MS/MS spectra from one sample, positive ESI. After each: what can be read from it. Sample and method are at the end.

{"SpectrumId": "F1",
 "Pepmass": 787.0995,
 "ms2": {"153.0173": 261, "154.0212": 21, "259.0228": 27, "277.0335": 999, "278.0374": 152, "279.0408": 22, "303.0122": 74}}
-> Ion C34H27O22+, likely [M+H]+ of C34H26O22; structure open. Class: Tannins. Confidence 0.97. RT = 190 s.
Annotated peaks: m/z 277.0335 C13H9O7+ | m/z 153.0173 C7H5O4+
Ranked candidates for C34H26O22 [M+H]+: 0.11 Tellimagrandin I, O=C(OC1C(O)OC2COC(=O)c3cc(O)c(O)c(O)c3-c3c(cc(O)c(O)c3O)C(=O)OC2C1OC(=O)c1cc(O)c(O)c(O)c1)c1cc(O)c(O)c(O)c1 | 0.04 O=C(OCC1OC(OC(=O)c2cc(O)c(O)c(O)c2)C(O)C2OC(=O)c3cc(O)c(O)c(O)c3-c3c(cc(O)c(O)c3O)C(=O)OC12)c1cc(O)c(O)c(O)c1 | 0.85 none of these

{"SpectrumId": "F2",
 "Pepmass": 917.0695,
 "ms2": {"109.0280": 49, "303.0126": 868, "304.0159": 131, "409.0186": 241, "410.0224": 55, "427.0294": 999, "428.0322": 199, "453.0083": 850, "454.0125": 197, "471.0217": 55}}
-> Ion C41H25O25+, likely [M+H-H2O]+ of C41H26O26; structure open. Class: Tannins. Confidence 0.89. RT = 186 s.
Annotated peaks: m/z 427.0294 C20H11O11+ | m/z 109.0280 C6H5O2+
Ranked candidates for C41H26O26 [M+H-H2O]+: 0.07 Alnusiin, O=C1OCC2OC(O)C3OC(=O)c4cc(O)c(O)c(O)c4-c4c(cc(O)c(O)c4O)C(=O)OC3C2OC(=O)c2cc(O)c(O)c3oc(=O)c4cc(O)c(c(O)c4c23)Oc2c1cc(O)c(O)c2O | 0.04 O=C1Oc2cc3c(c(O)c2O)-c2c(cc(O)c(O)c2O)C(=O)OC2C(O)OC4COC(=O)c5cc(c(O)c(O)c5-c5c(cc(O)c(O)c5O)C(=O)OC4C2OC3=O)Oc2c1cc(O)c(O)c2O | 0.89 none of these

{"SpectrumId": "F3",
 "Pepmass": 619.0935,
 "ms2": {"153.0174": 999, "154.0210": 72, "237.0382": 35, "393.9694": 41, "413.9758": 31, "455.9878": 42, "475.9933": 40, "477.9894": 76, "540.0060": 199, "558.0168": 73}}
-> Reads as inorganic or metal-containing ion. A better scan would help confirm this. Confidence 0.78. RT = 223 s

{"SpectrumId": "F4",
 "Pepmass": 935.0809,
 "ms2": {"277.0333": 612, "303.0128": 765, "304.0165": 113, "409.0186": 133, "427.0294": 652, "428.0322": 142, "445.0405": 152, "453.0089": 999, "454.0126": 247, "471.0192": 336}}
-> [M+H]+ of C41H26O26; a weak lead is O=C1Oc2cc3c(c(O)c2O)-c2c(cc(O)c(O)c2O)C(=O)OC2C(O)OC4COC(=O)c5cc(c(O)c(O)c5-c5c(cc(O)c(O)c5O)C(=O)OC4C2OC3=O)Oc2c1cc(O)c(O)c2O or something close to it. Class: Tannins. Confidence 0.51. RT = 187 s.
Annotated peaks: m/z 471.0192 C21H11O13+ | m/z 427.0294 C20H11O11+ | m/z 277.0333 C13H9O7+

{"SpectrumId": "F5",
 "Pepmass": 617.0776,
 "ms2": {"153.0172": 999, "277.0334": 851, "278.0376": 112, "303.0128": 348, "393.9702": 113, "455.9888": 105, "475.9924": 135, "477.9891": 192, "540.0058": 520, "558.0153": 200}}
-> Likely Corilagin, O=C(OC1OC2COC(=O)c3cc(O)c(O)c(O)c3-c3c(cc(O)c(O)c3O)C(=O)OC(C2O)C1O)c1cc(O)c(O)c(O)c1 or a close isomer (C27H22O18, [M+H-H2O]+). Class: Tannins. Confidence 0.72. RT = 196 s.
Annotated peaks: m/z 277.0334 C13H9O7+ | m/z 153.0172 C7H5O4+
Ranked candidates for C27H22O18 [M+H-H2O]+: 0.19 Corilagin, O=C(OC1OC2COC(=O)c3cc(O)c(O)c(O)c3-c3c(cc(O)c(O)c3O)C(=O)OC(C2O)C1O)c1cc(O)c(O)c(O)c1 | 0.81 none of these

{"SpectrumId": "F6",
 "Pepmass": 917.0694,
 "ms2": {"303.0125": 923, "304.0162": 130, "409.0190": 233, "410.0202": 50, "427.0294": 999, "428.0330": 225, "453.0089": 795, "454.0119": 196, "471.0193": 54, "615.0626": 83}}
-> Ion C41H25O25+, likely [M+H-H2O]+ of C41H26O26; structure open. Class: Tannins. Confidence 0.89. RT = 187 s.
Annotated peaks: m/z 471.0193 C21H11O13+ | m/z 427.0294 C20H11O11+
Ranked candidates for C41H26O26 [M+H-H2O]+: 0.07 Alnusiin, O=C1OCC2OC(O)C3OC(=O)c4cc(O)c(O)c(O)c4-c4c(cc(O)c(O)c4O)C(=O)OC3C2OC(=O)c2cc(O)c(O)c3oc(=O)c4cc(O)c(c(O)c4c23)Oc2c1cc(O)c(O)c2O | 0.04 O=C1Oc2cc3c(c(O)c2O)-c2c(cc(O)c(O)c2O)C(=O)OC2C(O)OC4COC(=O)c5cc(c(O)c(O)c5-c5c(cc(O)c(O)c5O)C(=O)OC4C2OC3=O)Oc2c1cc(O)c(O)c2O | 0.89 none of these

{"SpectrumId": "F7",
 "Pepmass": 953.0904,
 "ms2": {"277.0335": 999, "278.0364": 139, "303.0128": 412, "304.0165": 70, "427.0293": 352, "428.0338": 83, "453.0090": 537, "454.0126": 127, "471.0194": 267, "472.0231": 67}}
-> [M+H]+ of C41H28O27; a weak lead is O=C(O)c1cc(O)c(O)c(O)c1Oc1cc2c(c(O)c1O)-c1c(cc(O)c(O)c1O)C(=O)OCC1OC(O)C3OC(=O)c4cc(O)c(O)c(O)c4-c4c(cc(O)c(O)c4O)C(=O)OC3C1OC2=O or something close to it. Class: Tannins. Confidence 0.52. RT = 187 s.
Annotated peaks: m/z 427.0293 C20H11O11+ | m/z 277.0335 C13H9O7+

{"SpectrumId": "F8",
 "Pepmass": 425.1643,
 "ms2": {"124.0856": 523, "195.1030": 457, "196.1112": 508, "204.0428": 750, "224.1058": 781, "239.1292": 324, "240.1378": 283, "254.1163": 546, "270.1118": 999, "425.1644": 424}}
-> Ranked ion formulas (unconfirmed): C22H25N4O3S+ (score 0.18, explains 98%). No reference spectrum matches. RT = 334 s

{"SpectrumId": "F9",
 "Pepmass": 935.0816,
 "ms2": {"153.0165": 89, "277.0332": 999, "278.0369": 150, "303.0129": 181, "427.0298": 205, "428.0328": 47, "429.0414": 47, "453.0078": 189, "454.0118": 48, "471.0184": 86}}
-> [M+H]+ of C41H26O26; a weak lead is O=C1Oc2cc3c(c(O)c2O)-c2c(cc(O)c(O)c2O)C(=O)OC2C(O)OC4COC(=O)c5cc(c(O)c(O)c5-c5c(cc(O)c(O)c5O)C(=O)OC4C2OC3=O)Oc2c1cc(O)c(O)c2O or something close to it. Class: Tannins. Confidence 0.50. RT = 220 s.
Annotated peaks: m/z 471.0184 C21H11O13+ | m/z 429.0414 C20H13O11+ | m/z 427.0298 C20H11O11+ | m/z 277.0332 C13H9O7+ | m/z 153.0165 C7H5O4+

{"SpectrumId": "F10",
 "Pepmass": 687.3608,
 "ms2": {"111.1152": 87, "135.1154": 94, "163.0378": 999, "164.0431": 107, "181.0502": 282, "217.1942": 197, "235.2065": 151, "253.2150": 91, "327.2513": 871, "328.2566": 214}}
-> Low-mass fragments fit 111.1152 C8H15+. Ranked ion formulas (unconfirmed): C35H51N4O10+ (score 0.10, explains 91%). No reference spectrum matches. RT = 327 s

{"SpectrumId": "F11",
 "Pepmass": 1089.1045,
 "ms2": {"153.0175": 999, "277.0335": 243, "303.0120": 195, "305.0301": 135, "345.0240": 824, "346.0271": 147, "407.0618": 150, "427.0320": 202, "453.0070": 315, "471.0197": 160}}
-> Ion C48H33O30+, likely [M+H]+ of C48H32O30; structure open. Class: Tannins. Confidence 0.77. RT = 214 s.
Annotated peaks: m/z 427.0320 C13H15O16+ | m/z 345.0240 C16H9O9+ | m/z 277.0335 C13H9O7+ | m/z 153.0175 C7H5O4+

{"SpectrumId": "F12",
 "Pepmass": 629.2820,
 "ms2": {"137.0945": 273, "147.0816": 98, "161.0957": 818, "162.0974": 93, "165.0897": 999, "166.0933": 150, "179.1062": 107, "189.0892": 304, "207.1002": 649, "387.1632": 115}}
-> Formula: undetermined. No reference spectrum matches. RT = 275 s

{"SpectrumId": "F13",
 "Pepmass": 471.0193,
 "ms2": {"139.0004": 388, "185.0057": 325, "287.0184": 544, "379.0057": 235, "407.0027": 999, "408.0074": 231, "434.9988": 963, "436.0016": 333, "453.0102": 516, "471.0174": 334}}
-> Ion C21H11O13+, likely [M+H]+ of C21H10O13; structure open. Confidence 0.98. RT = 196 s.
Ranked candidates for C21H10O13 [M+H]+: 0.18 Valoneic acid dilactone, O=C(O)c1cc(O)c(O)c(O)c1Oc1cc2c(=O)oc3c(O)c(O)cc4c(=O)oc(c1O)c2c34 | 0.82 none of these

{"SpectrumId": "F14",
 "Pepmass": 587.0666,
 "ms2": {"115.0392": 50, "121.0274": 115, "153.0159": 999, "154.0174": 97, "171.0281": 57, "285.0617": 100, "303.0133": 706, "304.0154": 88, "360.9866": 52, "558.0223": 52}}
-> Ion C26H19O16+, likely [M+H]+ of C26H18O16; structure open. Much of the strong signal is not assigned to this ion. RT = 250 s

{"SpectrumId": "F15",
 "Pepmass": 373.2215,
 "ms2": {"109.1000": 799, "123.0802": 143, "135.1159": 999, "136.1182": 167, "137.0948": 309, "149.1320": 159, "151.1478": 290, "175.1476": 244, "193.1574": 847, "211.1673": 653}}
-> Ion C19H33O7+, likely [M+H]+ of C19H32O7; structure open. Class: Fatty Acyls. Confidence 0.96. RT = 246 s.
Annotated peaks: m/z 211.1673 C13H23O2+ | m/z 193.1574 C13H21O+ | m/z 175.1476 C13H19+ | m/z 151.1478 C11H19+ | m/z 149.1320 C11H17+ | m/z 137.0948 C9H13O+ | m/z 135.1159 C10H15+ | m/z 123.0802 C8H11O+ | m/z 109.1000 C8H13+
Ranked candidates for C19H32O7 [M+H]+: 0.12 CC1=CC(=O)CC(C)(C)C1CCC(C)OC1OC(CO)C(O)C(O)C1O | 0.88 none of these

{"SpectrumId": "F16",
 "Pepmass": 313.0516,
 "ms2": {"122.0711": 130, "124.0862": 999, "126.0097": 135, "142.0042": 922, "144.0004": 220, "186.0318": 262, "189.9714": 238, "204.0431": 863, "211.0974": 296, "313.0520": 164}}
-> [M+H]+ of C12H13ClN4O2S; best candidate, uncertain: Cc1cc(C)nc(NS(=O)(=O)c2ccc(N)c(Cl)c2)n1. Class: Benzene and substituted derivatives. Confidence 0.65. RT = 254 s.
Annotated peaks: m/z 313.0520 C12H14ClN4O2S+ (precursor) | m/z 211.0974 C12H11N4+ | m/z 204.0431 C11H9ClN2+• | m/z 189.9714 C6H5ClNO2S+ | m/z 142.0042 C6H5ClNO+ | m/z 126.0097 C6H5ClN+ | m/z 124.0862 C6H10N3+ | m/z 122.0711 C6H8N3+
Ranked candidates for C12H13ClN4O2S [M+H]+: 0.65 Cc1cc(C)nc(NS(=O)(=O)c2ccc(N)c(Cl)c2)n1 | 0.05 Cc1cc(C)nc(NS(=O)(=O)c2ccc(N)cc2Cl)n1 | 0.30 none of these

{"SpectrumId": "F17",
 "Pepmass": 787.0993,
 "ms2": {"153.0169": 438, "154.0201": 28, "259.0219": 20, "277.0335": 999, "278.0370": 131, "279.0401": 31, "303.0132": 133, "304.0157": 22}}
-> Ion C34H27O22+, likely [M+H]+ of C34H26O22; structure open. Class: Tannins. Confidence 0.97. RT = 231 s.
Annotated peaks: m/z 277.0335 C13H9O7+ | m/z 153.0169 C7H5O4+
Ranked candidates for C34H26O22 [M+H]+: 0.11 Tellimagrandin I, O=C(OC1C(O)OC2COC(=O)c3cc(O)c(O)c(O)c3-c3c(cc(O)c(O)c3O)C(=O)OC2C1OC(=O)c1cc(O)c(O)c(O)c1)c1cc(O)c(O)c(O)c1 | 0.04 O=C(OCC1OC(OC(=O)c2cc(O)c(O)c(O)c2)C(O)C2OC(=O)c3cc(O)c(O)c(O)c3-c3c(cc(O)c(O)c3O)C(=O)OC12)c1cc(O)c(O)c(O)c1 | 0.85 none of these

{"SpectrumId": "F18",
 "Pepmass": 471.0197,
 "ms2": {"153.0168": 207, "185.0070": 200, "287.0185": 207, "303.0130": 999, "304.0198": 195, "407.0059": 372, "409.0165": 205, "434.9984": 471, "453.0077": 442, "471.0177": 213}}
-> Ion C21H11O13+, likely [M+H]+ of C21H10O13; structure open. Confidence 0.94. RT = 202 s.
Ranked candidates for C21H10O13 [M+H]+: 0.18 Valoneic acid dilactone, O=C(O)c1cc(O)c(O)c(O)c1Oc1cc2c(=O)oc3c(O)c(O)cc4c(=O)oc(c1O)c2c34 | 0.82 none of these

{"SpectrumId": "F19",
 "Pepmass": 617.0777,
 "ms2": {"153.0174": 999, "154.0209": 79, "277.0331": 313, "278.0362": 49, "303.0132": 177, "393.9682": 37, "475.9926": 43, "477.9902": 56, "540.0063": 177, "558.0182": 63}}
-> Likely Corilagin, O=C(OC1OC2COC(=O)c3cc(O)c(O)c(O)c3-c3c(cc(O)c(O)c3O)C(=O)OC(C2O)C1O)c1cc(O)c(O)c(O)c1 or a close isomer (C27H22O18, [M+H-H2O]+). Class: Tannins. Confidence 0.72. RT = 205 s.
Annotated peaks: m/z 277.0331 C13H9O7+ | m/z 153.0174 C7H5O4+
Ranked candidates for C27H22O18 [M+H-H2O]+: 0.19 Corilagin, O=C(OC1OC2COC(=O)c3cc(O)c(O)c(O)c3-c3c(cc(O)c(O)c3O)C(=O)OC(C2O)C1O)c1cc(O)c(O)c(O)c1 | 0.81 none of these

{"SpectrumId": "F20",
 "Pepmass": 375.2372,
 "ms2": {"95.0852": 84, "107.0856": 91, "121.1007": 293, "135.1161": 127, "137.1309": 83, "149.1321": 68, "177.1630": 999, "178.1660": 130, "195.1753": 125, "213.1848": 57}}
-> [M+H]+ of C19H34O7; a weak lead is Tsangane L 3-glucoside, CC1=C(CCC(C)O)C(C)(C)CC(OC2OC(CO)C(O)C(O)C2O)C1 or something close to it. Class: Prenol lipids. Confidence 0.65. RT = 236 s.
Annotated peaks: m/z 213.1848 C13H25O2+ | m/z 177.1630 C13H21+ | m/z 149.1321 C11H17+ | m/z 137.1309 C10H17+ | m/z 135.1161 C10H15+ | m/z 121.1007 C9H13+ | m/z 107.0856 C8H11+ | m/z 95.0852 C7H11+
Ranked candidates for C19H34O7 [M+H]+: 0.34 Tsangane L 3-glucoside, CC1=C(CCC(C)O)C(C)(C)CC(OC2OC(CO)C(O)C(O)C2O)C1 | 0.12 CC1=C(CCC(C)OC2OC(CO)C(O)C(O)C2O)C(C)(C)CC(O)C1 | 0.54 none of these

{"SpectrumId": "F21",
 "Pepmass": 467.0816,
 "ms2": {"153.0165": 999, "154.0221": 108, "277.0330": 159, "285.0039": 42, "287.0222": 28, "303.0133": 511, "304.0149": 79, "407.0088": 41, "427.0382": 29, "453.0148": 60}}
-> Ion formula probably C20H19O13+. Confidence 0.79. RT = 205 s.
Annotated peaks: m/z 277.0330 C13H9O7+ | m/z 153.0165 C7H5O4+

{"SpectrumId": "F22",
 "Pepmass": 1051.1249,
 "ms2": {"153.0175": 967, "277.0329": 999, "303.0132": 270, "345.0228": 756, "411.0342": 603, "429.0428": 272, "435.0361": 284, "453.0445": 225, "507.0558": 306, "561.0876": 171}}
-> Ion formula probably C46H35O29+. Confidence 0.69. RT = 171 s.
Annotated peaks: m/z 453.0445 C22H13O11+ | m/z 435.0361 C15H15O15+ | m/z 429.0428 C20H13O11+ | m/z 411.0342 C20H11O10+ | m/z 345.0228 C16H9O9+ | m/z 277.0329 C13H9O7+ | m/z 153.0175 C7H5O4+

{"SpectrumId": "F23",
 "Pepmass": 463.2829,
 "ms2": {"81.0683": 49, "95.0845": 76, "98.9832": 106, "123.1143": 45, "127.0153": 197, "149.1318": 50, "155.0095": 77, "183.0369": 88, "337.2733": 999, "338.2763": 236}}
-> [M+H]+ of C23H43O7P; a weak lead is CCCCCC=CCC=CCCCCCCCC(=O)OCC(O)COP(=O)(O)OCC or something close to it. Class: Glycerophospholipids. Confidence 0.52. RT = 444 s.
Annotated peaks: m/z 337.2733 C21H37O3+ | m/z 155.0095 C3H8O5P+ | m/z 149.1318 C11H17+ | m/z 127.0153 C2H8O4P+ | m/z 98.9832 H4O4P+ | m/z 95.0845 C7H11+ | m/z 81.0683 C6H9+
Ranked candidates for C23H43O7P [M+H]+: 0.41 CCCCCC=CCC=CCCCCCCCC(=O)OCC(O)COP(=O)(O)OCC | 0.05 CCCCCC=CCC=CCCCCCCCC(=O)OC(CO)COP(=O)(O)OCC (in silico) | 0.54 none of these

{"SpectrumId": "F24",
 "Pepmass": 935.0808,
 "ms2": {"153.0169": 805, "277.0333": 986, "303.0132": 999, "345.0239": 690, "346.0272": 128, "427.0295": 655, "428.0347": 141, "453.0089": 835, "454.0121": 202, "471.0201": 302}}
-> [M+H]+ of C41H26O26; a weak lead is O=C1Oc2cc3c(c(O)c2O)-c2c(cc(O)c(O)c2O)C(=O)OC2C(O)OC4COC(=O)c5cc(c(O)c(O)c5-c5c(cc(O)c(O)c5O)C(=O)OC4C2OC3=O)Oc2c1cc(O)c(O)c2O or something close to it. Confidence 0.50. RT = 185 s.
Annotated peaks: m/z 427.0295 C20H11O11+ | m/z 345.0239 C16H9O9+ | m/z 277.0333 C13H9O7+ | m/z 153.0169 C7H5O4+

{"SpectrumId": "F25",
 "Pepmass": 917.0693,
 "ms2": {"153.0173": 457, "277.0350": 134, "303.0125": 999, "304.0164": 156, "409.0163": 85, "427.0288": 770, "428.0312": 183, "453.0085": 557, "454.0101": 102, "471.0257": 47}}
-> Ion C41H25O25+, likely [M+H-H2O]+ of C41H26O26; structure open. Class: Tannins. Confidence 0.89. RT = 225 s.
Annotated peaks: m/z 427.0288 C20H11O11+ | m/z 153.0173 C7H5O4+
Ranked candidates for C41H26O26 [M+H-H2O]+: 0.07 Alnusiin, O=C1OCC2OC(O)C3OC(=O)c4cc(O)c(O)c(O)c4-c4c(cc(O)c(O)c4O)C(=O)OC3C2OC(=O)c2cc(O)c(O)c3oc(=O)c4cc(O)c(c(O)c4c23)Oc2c1cc(O)c(O)c2O | 0.04 O=C1Oc2cc3c(c(O)c2O)-c2c(cc(O)c(O)c2O)C(=O)OC2C(O)OC4COC(=O)c5cc(c(O)c(O)c5-c5c(cc(O)c(O)c5O)C(=O)OC4C2OC3=O)Oc2c1cc(O)c(O)c2O | 0.89 none of these

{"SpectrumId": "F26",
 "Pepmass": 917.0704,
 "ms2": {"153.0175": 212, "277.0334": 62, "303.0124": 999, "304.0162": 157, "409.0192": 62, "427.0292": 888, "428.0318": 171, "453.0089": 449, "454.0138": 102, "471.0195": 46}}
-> Ion C41H25O25+, likely [M+H-H2O]+ of C41H26O26; structure open. Class: Tannins. Confidence 0.89. RT = 223 s.
Annotated peaks: m/z 427.0292 C20H11O11+ | m/z 277.0334 C13H9O7+ | m/z 153.0175 C7H5O4+
Ranked candidates for C41H26O26 [M+H-H2O]+: 0.07 Alnusiin, O=C1OCC2OC(O)C3OC(=O)c4cc(O)c(O)c(O)c4-c4c(cc(O)c(O)c4O)C(=O)OC3C2OC(=O)c2cc(O)c(O)c3oc(=O)c4cc(O)c(c(O)c4c23)Oc2c1cc(O)c(O)c2O | 0.04 O=C1Oc2cc3c(c(O)c2O)-c2c(cc(O)c(O)c2O)C(=O)OC2C(O)OC4COC(=O)c5cc(c(O)c(O)c5-c5c(cc(O)c(O)c5O)C(=O)OC4C2OC3=O)Oc2c1cc(O)c(O)c2O | 0.89 none of these

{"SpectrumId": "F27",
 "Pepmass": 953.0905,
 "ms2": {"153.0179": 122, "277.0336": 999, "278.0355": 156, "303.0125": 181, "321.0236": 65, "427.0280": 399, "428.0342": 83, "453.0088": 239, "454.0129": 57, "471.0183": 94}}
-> [M+H]+ of C41H28O27; a weak lead is O=C(O)c1cc(O)c(O)c(O)c1Oc1cc2c(c(O)c1O)-c1c(cc(O)c(O)c1O)C(=O)OCC1OC(O)C3OC(=O)c4cc(O)c(O)c(O)c4-c4c(cc(O)c(O)c4O)C(=O)OC3C1OC2=O or something close to it. Class: Tannins. Confidence 0.52. RT = 222 s.
Annotated peaks: m/z 471.0183 C21H11O13+ | m/z 427.0280 C20H11O11+ | m/z 321.0236 C14H9O9+ | m/z 277.0336 C13H9O7+ | m/z 153.0179 C7H5O4+

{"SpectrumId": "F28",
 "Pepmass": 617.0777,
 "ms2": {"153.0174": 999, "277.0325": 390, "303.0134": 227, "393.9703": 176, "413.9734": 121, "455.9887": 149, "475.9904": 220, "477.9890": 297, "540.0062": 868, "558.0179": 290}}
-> Likely Corilagin, O=C(OC1OC2COC(=O)c3cc(O)c(O)c(O)c3-c3c(cc(O)c(O)c3O)C(=O)OC(C2O)C1O)c1cc(O)c(O)c(O)c1 or a close isomer (C27H22O18, [M+H-H2O]+). RT = 199 s

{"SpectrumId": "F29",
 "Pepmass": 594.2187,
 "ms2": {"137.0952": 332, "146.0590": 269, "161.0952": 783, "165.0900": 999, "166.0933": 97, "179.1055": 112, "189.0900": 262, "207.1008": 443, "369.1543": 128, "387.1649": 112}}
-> Likely CC(=CC=CCC(C)C(O)CC(=O)O)C(=O)OCC1OC(OC2(C(=O)O)CC(=O)Nc3ccccc32)C(O)C(O)C1O or a close isomer (C28H35NO13, [M+H]+). Confidence 0.74. RT = 242 s.
Annotated peaks: m/z 387.1649 C18H27O9+ | m/z 369.1543 C18H25O8+ | m/z 207.1008 C12H15O3+ | m/z 189.0900 C12H13O2+ | m/z 179.1055 C11H15O2+ | m/z 165.0900 C10H13O2+ | m/z 161.0952 C11H13O+ | m/z 146.0590 C9H8NO+ | m/z 137.0952 C9H13O+
Ranked candidates for C28H35NO13 [M+H]+: 0.74 CC(=CC=CCC(C)C(O)CC(=O)O)C(=O)OCC1OC(OC2(C(=O)O)CC(=O)Nc3ccccc32)C(O)C(O)C1O | 0.26 none of these

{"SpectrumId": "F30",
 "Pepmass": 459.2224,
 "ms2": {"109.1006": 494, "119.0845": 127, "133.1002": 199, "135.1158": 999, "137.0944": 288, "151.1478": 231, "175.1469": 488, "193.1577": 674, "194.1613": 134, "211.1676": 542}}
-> [M+H]+ of C22H34O10; a weak lead is CC1=CC(=O)CC(C)(C)C1CCC(C)OC1OC(COC(=O)CC(=O)O)C(O)C(O)C1O or something close to it. Class: Fatty Acyls. Confidence 0.68. RT = 257 s.
Annotated peaks: m/z 211.1676 C13H23O2+ | m/z 193.1577 C13H21O+ | m/z 175.1469 C13H19+ | m/z 151.1478 C11H19+ | m/z 137.0944 C9H13O+ | m/z 135.1158 C10H15+ | m/z 133.1002 C10H13+ | m/z 119.0845 C9H11+ | m/z 109.1006 C8H13+
Ranked candidates for C22H34O10 [M+H]+: 0.68 CC1=CC(=O)CC(C)(C)C1CCC(C)OC1OC(COC(=O)CC(=O)O)C(O)C(O)C1O | 0.32 none of these

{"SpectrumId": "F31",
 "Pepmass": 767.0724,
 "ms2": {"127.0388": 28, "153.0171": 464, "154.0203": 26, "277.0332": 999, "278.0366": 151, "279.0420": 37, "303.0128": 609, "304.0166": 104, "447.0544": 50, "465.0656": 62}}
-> Ion formula probably C34H23O21+. Class: Tannins. Confidence 0.64. RT = 210 s.
Annotated peaks: m/z 447.0544 C20H15O12+ | m/z 277.0332 C13H9O7+ | m/z 153.0171 C7H5O4+
Ranked candidates for C34H24O22 [M+H-H2O]+: 0.25 Pedunculagin, O=C1OCC2OC(O)C3OC(=O)c4cc(O)c(O)c(O)c4-c4c(cc(O)c(O)c4O)C(=O)OC3C2OC(=O)c2cc(O)c(O)c(O)c2-c2c1cc(O)c(O)c2O | 0.75 none of these

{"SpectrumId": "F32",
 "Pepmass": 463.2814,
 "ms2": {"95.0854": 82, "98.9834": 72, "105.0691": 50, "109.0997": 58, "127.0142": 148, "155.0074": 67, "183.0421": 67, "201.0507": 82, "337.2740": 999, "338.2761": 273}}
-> [M+H]+ of C23H43O7P; a weak lead is CCCCCC=CCC=CCCCCCCCC(=O)OCC(O)COP(=O)(O)OCC or something close to it. Confidence 0.52. RT = 443 s.
Annotated peaks: m/z 337.2740 C21H37O3+ | m/z 201.0507 C5H14O6P+ | m/z 127.0142 C2H8O4P+ | m/z 109.0997 C8H13+ | m/z 105.0691 C8H9+ | m/z 98.9834 H4O4P+ | m/z 95.0854 C7H11+
Ranked candidates for C23H43O7P [M+H]+: 0.41 CCCCCC=CCC=CCCCCCCCC(=O)OCC(O)COP(=O)(O)OCC | 0.05 CCCCCC=CCC=CCCCCCCCC(=O)OC(CO)COP(=O)(O)OCC (in silico) | 0.54 none of these

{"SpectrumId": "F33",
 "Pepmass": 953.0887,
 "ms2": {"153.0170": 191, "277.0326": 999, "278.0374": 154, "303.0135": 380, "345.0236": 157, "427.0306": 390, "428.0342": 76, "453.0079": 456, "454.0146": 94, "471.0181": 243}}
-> [M+H]+ of C41H28O27; a weak lead is O=C(O)c1cc(O)c(O)c(O)c1Oc1cc2c(c(O)c1O)-c1c(cc(O)c(O)c1O)C(=O)OCC1OC(O)C3OC(=O)c4cc(O)c(O)c(O)c4-c4c(cc(O)c(O)c4O)C(=O)OC3C1OC2=O or something close to it. Class: Tannins. Confidence 0.52. RT = 184 s.
Annotated peaks: m/z 471.0181 C21H11O13+ | m/z 345.0236 C16H9O9+ | m/z 277.0326 C13H9O7+ | m/z 153.0170 C7H5O4+

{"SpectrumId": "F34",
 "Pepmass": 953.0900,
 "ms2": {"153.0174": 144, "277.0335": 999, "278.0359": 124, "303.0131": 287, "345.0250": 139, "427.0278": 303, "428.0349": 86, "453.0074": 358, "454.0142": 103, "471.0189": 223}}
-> [M+H]+ of C41H28O27; a weak lead is O=C(O)c1cc(O)c(O)c(O)c1Oc1cc2c(c(O)c1O)-c1c(cc(O)c(O)c1O)C(=O)OCC1OC(O)C3OC(=O)c4cc(O)c(O)c(O)c4-c4c(cc(O)c(O)c4O)C(=O)OC3C1OC2=O or something close to it. Class: Tannins. Confidence 0.52. RT = 182 s.
Annotated peaks: m/z 471.0189 C21H11O13+ | m/z 427.0278 C20H11O11+ | m/z 345.0250 C16H9O9+ | m/z 277.0335 C13H9O7+ | m/z 153.0174 C7H5O4+

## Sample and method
Source given for the study: food metagenome
Mass spectrometer: maXis
Preparation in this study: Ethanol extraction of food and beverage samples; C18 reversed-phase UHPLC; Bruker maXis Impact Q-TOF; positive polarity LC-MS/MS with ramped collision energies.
Material: food and beverage
Method: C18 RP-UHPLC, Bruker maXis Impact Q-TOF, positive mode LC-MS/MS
Extract: ethanol
Dataset: Global Foodomics dataset 3500
